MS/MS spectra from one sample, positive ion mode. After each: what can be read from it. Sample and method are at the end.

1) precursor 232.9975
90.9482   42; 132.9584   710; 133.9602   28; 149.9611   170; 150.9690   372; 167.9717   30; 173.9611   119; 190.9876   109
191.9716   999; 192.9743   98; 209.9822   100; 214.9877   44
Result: Likely inorganic or metal-containing ion. Observed at 16 s.

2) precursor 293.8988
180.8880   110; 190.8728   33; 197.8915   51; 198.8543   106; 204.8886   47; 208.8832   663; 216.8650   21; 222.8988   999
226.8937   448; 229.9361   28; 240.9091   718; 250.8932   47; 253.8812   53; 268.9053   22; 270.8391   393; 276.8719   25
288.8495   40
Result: Likely inorganic or metal-containing ion. Observed at 18 s.

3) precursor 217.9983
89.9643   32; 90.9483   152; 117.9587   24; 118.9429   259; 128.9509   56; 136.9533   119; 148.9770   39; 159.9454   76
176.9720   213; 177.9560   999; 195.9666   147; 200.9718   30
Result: Likely inorganic or metal-containing ion. Observed at 18 s.

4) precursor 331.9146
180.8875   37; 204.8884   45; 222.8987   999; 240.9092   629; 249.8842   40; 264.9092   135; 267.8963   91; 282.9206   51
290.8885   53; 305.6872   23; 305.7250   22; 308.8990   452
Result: Likely inorganic or metal-containing ion. Observed at 19 s.

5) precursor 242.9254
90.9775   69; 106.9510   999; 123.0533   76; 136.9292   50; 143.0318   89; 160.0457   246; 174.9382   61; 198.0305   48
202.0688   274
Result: Likely salt cluster ion: C3H3O6Na3K+. This scan alone may not settle the call. Observed at 57 s.

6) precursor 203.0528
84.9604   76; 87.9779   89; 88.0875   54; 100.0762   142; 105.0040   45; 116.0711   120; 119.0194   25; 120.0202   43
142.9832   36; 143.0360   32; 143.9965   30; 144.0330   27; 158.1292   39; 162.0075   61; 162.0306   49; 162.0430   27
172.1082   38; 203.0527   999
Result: No formula scored well. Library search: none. Observed at 59 s.

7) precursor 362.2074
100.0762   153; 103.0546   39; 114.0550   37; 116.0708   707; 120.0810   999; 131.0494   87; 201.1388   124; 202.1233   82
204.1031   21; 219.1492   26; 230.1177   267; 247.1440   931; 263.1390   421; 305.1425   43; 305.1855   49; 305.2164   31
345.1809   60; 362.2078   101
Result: Main product ions: 263.1390 C14H19N2O3+, 247.1440 C14H19N2O2+, 230.1177 C14H16NO2+, 120.0810 C8H10N+, 116.0708 C5H10NO2+, 100.0762 C5H10NO+. Tentatively Val-Phe-Pro, CC(C)C(N)C(=O)NC(Cc1ccccc1)C(=O)N1CCCC1C(=O)O or a related isomer (C19H27N3O4, [M+H]+). Observed at 262 s.

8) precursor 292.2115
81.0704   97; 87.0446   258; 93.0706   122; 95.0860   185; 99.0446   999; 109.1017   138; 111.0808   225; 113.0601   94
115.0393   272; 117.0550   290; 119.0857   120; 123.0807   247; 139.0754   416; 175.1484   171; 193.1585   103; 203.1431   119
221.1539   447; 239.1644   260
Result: Tentatively the lipid FA 14:1;O3 (C14H26O5, [M+NH4]+). Observed at 338 s.

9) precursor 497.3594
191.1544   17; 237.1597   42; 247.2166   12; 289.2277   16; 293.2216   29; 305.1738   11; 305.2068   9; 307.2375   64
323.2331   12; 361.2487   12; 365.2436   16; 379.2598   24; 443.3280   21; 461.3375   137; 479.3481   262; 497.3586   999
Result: C27H49N2O6+; most likely C27H48N2O6 as [M+H]+. No structure assigned. Observed at 359 s.

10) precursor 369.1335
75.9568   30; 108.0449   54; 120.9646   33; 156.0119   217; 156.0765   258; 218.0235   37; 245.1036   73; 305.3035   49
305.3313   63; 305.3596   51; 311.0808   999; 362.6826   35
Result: Fragments with one fitting formula: 156.0765 C6H10N3O2+, 108.0449 C6H6NO+. Tentative formulas, best first: C14H21N6O4S+ (score 0.17, explains 68%). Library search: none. Observed at 371 s.

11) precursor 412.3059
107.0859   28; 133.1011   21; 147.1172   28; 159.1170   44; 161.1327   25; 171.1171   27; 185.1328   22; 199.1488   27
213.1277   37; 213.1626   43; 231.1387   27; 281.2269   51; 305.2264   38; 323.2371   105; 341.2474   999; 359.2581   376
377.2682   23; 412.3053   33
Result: Tentatively Norcholic acid, CC(CC(=O)O)C1CCC2C3C(O)CC4CC(O)CCC4(C)C3CC(O)C12C (C23H38O5, [M+NH4]+). Observed at 411 s.
Ranked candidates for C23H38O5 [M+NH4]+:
- Norcholic acid, CC(CC(=O)O)C1CCC2C3C(O)CC4CC(O)CCC4(C)C3CC(O)C12C, p=0.53
- CC(CCC(=O)O)C1CCC2C1C(O)CC1C2C(O)CC2CC(O)CCC21C, p=0.08
- CC(CCC(=O)O)C1CCC2C3C(O)CC4CC(O)CCC4C3CC(O)C12C, p=0.05
- Noravicholic acid, CC(CC(=O)O)C1C(O)CC2C3C(O)CC4CC(O)CCC4(C)C3CCC21C, p=0.04
- CC(CCC(=O)O)C1C(O)CC2C1CCC1C2C(O)CC2CC(O)CCC21C, p=0.04
- something else, p=0.26

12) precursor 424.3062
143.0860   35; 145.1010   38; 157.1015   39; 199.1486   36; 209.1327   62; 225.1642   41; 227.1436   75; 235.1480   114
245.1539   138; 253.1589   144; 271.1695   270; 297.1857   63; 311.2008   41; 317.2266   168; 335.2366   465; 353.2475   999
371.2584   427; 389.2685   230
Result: Tentatively 7-Ketodeoxycholic acid, CC(CCC(=O)O)C1CCC2C3C(=O)CC4CC(O)CCC4(C)C3CC(O)C12C (C24H38O5, [M+NH4]+). Observed at 414 s.
Ranked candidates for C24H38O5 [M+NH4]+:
- 7-Ketodeoxycholic acid, CC(CCC(=O)O)C1CCC2C3C(=O)CC4CC(O)CCC4(C)C3CC(O)C12C, p=0.66
- something else, p=0.34

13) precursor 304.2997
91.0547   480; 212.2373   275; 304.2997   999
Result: Fragments: 212.2373 C14H30N+, 91.0547 C7H7+. [M]+ of C21H38N: Benzododecinium, CCCCCCCCCCCC[N+](C)(C)Cc1ccccc1, or an isomer much like it. Class: Benzene and substituted derivatives. Observed at 428 s.
Ranked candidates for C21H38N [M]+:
- Benzododecinium, CCCCCCCCCCCC[N+](C)(C)Cc1ccccc1, p=0.97
- something else, p=0.03

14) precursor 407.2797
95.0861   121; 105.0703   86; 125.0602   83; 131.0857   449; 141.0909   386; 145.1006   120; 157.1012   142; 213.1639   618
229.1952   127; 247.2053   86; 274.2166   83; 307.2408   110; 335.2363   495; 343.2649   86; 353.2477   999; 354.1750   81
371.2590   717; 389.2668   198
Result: Neutral losses: 2 H2O to 371.2590, 3 H2O to 353.2477. C24H39O5+; most likely C24H38O5 as [M+H]+. No structure assigned. Observed at 429 s.
Ranked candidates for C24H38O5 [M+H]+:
- CC(CCC(=O)O)C1CCC2C3C(=CC(O)C12C)C1(C)CCC(O)CC1CC3O, p=0.10
- 3alpha,12beta-Dihydroxy-11-oxo-5beta-cholan-24-oic Acid, CC(CCC(=O)O)C1CCC2C3CCC4CC(O)CCC4(C)C3C(=O)C(O)C12C, p=0.06
- CC(CCC(=O)O)C1CCC2C3C(O)CC4CC(O)CCC4(C)C3C(=O)CC12C, p=0.03
- something else, p=0.81

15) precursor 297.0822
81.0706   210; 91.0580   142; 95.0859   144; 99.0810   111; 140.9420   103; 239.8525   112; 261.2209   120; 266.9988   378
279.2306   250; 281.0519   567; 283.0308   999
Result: Likely iron adduct ion: FeC10H25O4S+. Observed at 476 s.

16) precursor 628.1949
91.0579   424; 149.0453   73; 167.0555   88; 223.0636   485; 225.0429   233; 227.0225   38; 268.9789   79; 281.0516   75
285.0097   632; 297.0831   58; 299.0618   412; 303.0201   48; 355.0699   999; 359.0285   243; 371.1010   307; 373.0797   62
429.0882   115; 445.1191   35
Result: Likely siloxane background ion. Observed at 544 s.

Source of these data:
Species: Mus musculus
Acquired on: Q Exactive
Study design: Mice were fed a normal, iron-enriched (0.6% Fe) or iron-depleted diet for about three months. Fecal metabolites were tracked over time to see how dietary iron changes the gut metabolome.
This injection: extract: methanol-water (4:1); health: healthy; method: C18 reverse phase, positive ESI, Q Exactive; time: day 68; material: feces; treatment: iron-enriched diet (0.6% Fe)
Dataset: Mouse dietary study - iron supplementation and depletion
Tags: Dietary study, iron, metals
